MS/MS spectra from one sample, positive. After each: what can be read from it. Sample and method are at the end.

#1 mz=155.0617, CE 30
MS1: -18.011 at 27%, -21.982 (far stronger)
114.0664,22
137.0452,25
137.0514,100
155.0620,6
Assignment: Composition C4H9N3NaO2+; not identified further. The selected precursor is its M+1 isotope peak. Retention time: 10.5 min.

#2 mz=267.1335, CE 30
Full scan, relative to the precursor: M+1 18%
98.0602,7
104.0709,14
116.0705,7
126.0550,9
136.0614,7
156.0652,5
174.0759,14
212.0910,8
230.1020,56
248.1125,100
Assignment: Composition C13H19N2O4+; not identified further. This scan alone may not settle the call. Some main peaks are unassigned, so the spectrum may be mixed. Retention time: 10.6 min.

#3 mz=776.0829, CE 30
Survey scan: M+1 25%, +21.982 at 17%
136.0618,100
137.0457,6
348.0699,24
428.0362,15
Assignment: Fragments with one fitting formula: 137.0457 C5H5N4O+, 136.0618 C5H6N5+. Retention time: 11.3 min.

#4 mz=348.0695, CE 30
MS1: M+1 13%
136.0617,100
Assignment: [M+H]+ of C10H14N5O7P; a weak lead is adenosine 5'-monophosphate, Nc1ncnc2c1ncn2C1OC(COP(=O)(O)O)C(O)C1O or something close to it. Retention time: 12.5 min.
Fragment ions: 136.0617 C5H6N5+
Candidates for C10H14N5O7P [M+H]+, with the chance of each: adenosine 5'-monophosphate, Nc1ncnc2c1ncn2C1OC(COP(=O)(O)O)C(O)C1O, p=0.44 | 2'-Adenylic acid, Nc1ncnc2c1ncn2C1OC(CO)C(O)C1OP(=O)(O)O, p=0.08 | 3'-AMP, Nc1ncnc2c1ncn2C1OC(CO)C(OP(=O)(O)O)C1O, p=0.05 | something else, p=0.43

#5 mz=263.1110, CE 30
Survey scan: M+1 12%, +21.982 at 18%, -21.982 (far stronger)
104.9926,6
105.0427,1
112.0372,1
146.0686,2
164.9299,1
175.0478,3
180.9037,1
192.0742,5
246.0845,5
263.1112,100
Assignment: Tentatively Anserine, Cn1cncc1CC(NC(=O)CCN)C(=O)O (C10H16N4O3, [M+Na]+). Class: Peptidomimetics. Retention time: 12.7 min.
Fragment ions: 105.0427 C4H6N2Na+ (loss of C6H10N2O3) | 112.0372 C3H7NNaO2+ (loss of C7H9N3O) | 146.0686 C6H9N3Na+ (loss of C4H7NO3) | 175.0478 C7H8N2NaO2+ (loss of C3H8N2O) | 192.0742 C7H11N3NaO2+ (loss of C3H5NO) | 246.0845 C10H13N3NaO3+ (loss of NH3) | 263.1112 precursor
Candidates for C10H16N4O3 [M+Na]+, with the chance of each: Anserine, Cn1cncc1CC(NC(=O)CCN)C(=O)O, p=0.69 | CC(NC(=O)C(N)Cc1cncn1C)C(=O)O, p=0.05 | something else, p=0.26

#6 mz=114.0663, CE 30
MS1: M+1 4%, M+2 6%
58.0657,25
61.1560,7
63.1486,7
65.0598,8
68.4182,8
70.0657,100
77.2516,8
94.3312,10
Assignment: Composition C4H8N3O+; not identified further. This scan alone may not settle the call. Retention time: 13.1 min.

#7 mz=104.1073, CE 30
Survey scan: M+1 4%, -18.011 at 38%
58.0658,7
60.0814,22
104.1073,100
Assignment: Tentative composition C5H14NO+. Retention time: 18.1 min.
Fragment ions: 58.0658 C3H8N+ (loss of C2H6O) | 60.0814 C3H10N+ (loss of C2H4O) | 104.1073 precursor

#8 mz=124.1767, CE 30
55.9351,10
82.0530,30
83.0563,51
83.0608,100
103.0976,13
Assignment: Not annotated. The spectrum may be mixed. Retention time: 24.7 min.

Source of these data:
Species: Mus musculus
Acquired on: Thermo Q Exactive HF-X Orbitrap
Run details: genotype: hepatic Pptc7 knockout; material: Liver; method: HILIC positive mode; extract: acetonitrile/methanol/water 4/4/2; treatment: fasting 18 h
Project: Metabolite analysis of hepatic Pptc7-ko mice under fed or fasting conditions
